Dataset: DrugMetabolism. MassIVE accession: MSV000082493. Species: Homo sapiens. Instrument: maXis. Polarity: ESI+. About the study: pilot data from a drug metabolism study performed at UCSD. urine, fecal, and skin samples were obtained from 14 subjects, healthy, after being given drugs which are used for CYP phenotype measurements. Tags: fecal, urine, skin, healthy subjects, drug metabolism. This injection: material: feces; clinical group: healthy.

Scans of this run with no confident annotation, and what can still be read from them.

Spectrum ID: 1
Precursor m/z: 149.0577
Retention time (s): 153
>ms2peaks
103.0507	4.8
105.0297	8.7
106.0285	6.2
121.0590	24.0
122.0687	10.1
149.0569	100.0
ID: Best ion formula, uncertain: C7H10NaO2+. This scan alone may not settle the call.

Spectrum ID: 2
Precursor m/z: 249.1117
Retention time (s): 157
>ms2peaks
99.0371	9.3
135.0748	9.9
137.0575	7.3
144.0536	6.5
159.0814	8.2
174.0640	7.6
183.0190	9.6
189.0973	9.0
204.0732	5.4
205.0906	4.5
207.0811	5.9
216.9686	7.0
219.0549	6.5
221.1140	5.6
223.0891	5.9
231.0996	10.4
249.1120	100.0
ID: Ion formula C14H17O4+; adduct and structure open. This scan alone may not settle the call.

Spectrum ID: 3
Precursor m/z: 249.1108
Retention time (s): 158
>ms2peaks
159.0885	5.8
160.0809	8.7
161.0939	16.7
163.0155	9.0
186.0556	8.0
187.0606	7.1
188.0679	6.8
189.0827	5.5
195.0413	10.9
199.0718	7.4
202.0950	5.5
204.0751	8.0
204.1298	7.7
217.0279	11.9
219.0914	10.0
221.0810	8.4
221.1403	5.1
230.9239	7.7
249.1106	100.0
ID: Ion formula C14H17O4+; adduct and structure open. This scan alone may not settle the call.

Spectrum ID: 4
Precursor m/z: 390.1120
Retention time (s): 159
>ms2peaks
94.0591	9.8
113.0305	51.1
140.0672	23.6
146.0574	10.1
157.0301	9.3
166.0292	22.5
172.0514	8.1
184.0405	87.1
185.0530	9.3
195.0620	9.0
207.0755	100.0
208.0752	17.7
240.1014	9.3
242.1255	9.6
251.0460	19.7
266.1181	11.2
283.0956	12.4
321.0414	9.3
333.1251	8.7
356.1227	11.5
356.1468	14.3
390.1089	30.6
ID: Likely cefprozil, CC=CC1=C(C(=O)O)N2C(=O)C(NC(=O)C(N)c3ccc(O)cc3)C2SC1 or a close isomer (C18H19N3O5S, [M+H]+).
Possible structures for C18H19N3O5S [M+H]+ (probability): cefprozil, CC=CC1=C(C(=O)O)N2C(=O)C(NC(=O)C(N)c3ccc(O)cc3)C2SC1 (0.73); CCC1OC(=O)C2=C1CSC(C1NC(=O)C(c3ccc(O)cc3)NC1=O)N2 (0.08); not listed (0.19)
Fragment ions: 157.0301 = C7H9O2S+; 184.0405 = C8H10NO2S+; 185.0530 = C7H9N2O4+; 207.0755 = C10H11N2O3+ (C8H9NO2S lost); 356.1227 = C18H18N3O5+ (H2S lost); 390.1089 = precursor

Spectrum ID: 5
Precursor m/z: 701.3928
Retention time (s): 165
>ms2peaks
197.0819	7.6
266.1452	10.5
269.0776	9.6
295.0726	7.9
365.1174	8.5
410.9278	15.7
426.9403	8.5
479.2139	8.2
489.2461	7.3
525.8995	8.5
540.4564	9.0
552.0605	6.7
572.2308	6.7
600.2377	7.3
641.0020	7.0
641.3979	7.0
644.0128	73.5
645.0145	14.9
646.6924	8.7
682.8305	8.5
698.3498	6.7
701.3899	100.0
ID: Best ion formula, uncertain: C30H62NaO16+. Another ion of the same compound would help confirm this.

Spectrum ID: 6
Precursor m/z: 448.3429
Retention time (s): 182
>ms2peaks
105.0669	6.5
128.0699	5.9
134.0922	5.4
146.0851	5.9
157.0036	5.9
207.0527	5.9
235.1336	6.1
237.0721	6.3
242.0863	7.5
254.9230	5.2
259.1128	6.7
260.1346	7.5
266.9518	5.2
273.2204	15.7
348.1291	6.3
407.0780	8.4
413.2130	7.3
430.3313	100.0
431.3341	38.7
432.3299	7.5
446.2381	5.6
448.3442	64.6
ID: Best ion formula, uncertain: C27H46NO4+.
Fragment ions: 128.0699 = C6H10NO2+; 235.1336 = C14H19O3+; 273.2204 = C19H29O+ (C8H17NO3 lost); 430.3313 = C27H44NO3+ (H2O lost); 448.3442 = precursor

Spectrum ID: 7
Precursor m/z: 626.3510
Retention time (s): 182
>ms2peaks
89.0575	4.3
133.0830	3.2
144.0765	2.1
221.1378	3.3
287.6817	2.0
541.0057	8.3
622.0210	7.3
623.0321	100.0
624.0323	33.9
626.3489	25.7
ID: Best ion formula, uncertain: C32H52NO11+. This scan alone may not settle the call. Some main peaks are unassigned, so the spectrum may be mixed.

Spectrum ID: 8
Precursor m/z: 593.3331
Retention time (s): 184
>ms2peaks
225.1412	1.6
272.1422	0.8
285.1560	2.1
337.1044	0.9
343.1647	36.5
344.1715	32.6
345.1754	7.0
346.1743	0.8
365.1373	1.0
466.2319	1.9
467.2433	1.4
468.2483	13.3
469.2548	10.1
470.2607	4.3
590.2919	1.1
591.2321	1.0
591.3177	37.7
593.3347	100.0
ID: Likely formula C33H44N4O6 ([M+H]+, ion C33H45N4O6+). Likely class: Tetrapyrroles and derivatives.
Possible structures for C33H44N4O6 [M+H]+ (probability): CCC1=C(C)C(=O)NC1CC1=NC(=Cc2[nH]c(CC3NC(=O)C(CC)C3C)c(C)c2CCC(=O)O)C(CCC(=O)O)=C1C (in silico) (0.12); CCC=C(C)C(Cc1[nH]c(C=C2N=C(CC3NC(=O)C(C)=C3CC)C(C)=C2CCC(=O)O)c(CCC(=O)O)c1C)NC=O (0.04); not listed (0.84)
Fragment ions: 225.1412 = C8H21N2O5+; 469.2548 = C28H37O6+ (C5H8N4 lost); 593.3347 = precursor

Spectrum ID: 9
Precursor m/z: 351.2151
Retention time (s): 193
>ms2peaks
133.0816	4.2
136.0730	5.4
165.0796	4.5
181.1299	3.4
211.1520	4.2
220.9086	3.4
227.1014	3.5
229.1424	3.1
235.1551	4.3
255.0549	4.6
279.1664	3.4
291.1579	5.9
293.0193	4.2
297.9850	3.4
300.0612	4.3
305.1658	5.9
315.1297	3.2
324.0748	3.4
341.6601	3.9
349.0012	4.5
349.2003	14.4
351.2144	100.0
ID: Best ion formula, uncertain: C18H32NaO5+. This scan alone may not settle the call.

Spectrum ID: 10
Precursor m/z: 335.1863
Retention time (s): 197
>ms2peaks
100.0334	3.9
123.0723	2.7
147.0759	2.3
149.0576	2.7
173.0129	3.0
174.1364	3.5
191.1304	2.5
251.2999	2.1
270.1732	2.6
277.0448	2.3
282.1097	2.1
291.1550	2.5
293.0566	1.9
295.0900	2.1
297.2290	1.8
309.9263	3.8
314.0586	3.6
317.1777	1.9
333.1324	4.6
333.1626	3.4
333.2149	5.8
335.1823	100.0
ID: Best ion formula, uncertain: C17H28NaO5+. Another ion of the same compound would help confirm this.

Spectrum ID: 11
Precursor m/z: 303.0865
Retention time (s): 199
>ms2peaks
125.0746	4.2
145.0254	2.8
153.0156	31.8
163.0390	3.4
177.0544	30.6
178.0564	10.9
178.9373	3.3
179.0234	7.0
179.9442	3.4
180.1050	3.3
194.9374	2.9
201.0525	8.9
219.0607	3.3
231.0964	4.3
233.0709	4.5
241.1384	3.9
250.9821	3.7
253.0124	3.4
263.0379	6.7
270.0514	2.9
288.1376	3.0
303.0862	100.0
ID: Likely formula C16H14O6 ([M+H]+, ion C16H15O6+).

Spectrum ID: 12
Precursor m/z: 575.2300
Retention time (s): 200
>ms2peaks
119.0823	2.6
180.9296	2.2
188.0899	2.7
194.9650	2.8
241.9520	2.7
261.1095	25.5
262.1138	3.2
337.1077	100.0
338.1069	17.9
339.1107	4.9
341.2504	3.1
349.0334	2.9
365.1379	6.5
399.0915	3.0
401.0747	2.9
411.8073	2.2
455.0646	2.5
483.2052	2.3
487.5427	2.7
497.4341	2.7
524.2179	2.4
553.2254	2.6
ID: Best ion formula, uncertain: C31H36NaO9+.
Fragment ions: 337.1077 = C20H17O5+

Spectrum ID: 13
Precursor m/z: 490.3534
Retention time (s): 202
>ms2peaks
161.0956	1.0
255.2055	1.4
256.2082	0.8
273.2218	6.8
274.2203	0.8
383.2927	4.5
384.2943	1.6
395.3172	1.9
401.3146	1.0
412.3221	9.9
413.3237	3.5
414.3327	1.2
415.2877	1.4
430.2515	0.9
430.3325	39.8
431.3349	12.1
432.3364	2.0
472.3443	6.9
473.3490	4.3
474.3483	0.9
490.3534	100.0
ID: Likely formula C29H47NO5 ([M+H]+, ion C29H48NO5+). Likely class: Steroids and steroid derivatives.
Possible structures for C29H47NO5 [M+H]+ (probability): CC(=O)OC1CC(CO)CNC12OC1CC3C4CCC5CC(O)CCC5(C)C4CCC3(C)C1C2C (in silico) (0.17); not listed (0.83)
Fragment ions: 273.2218 = C19H29O+; 383.2927 = C26H39O2+ (C3H9NO3 lost); 412.3221 = C27H42NO2+ (C2H6O3 lost); 430.3325 = C27H44NO3+ (C2H4O2 lost); 472.3443 = C29H46NO4+ (H2O lost); 490.3534 = precursor

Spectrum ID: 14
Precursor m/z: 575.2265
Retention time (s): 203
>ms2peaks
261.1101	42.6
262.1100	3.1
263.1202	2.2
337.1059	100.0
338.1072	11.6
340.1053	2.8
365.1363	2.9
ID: Best ion formula, uncertain: C31H36NaO9+.

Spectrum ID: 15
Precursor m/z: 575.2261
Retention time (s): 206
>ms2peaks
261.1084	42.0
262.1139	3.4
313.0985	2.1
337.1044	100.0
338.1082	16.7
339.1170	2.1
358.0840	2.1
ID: Best ion formula, uncertain: C31H36NaO9+.
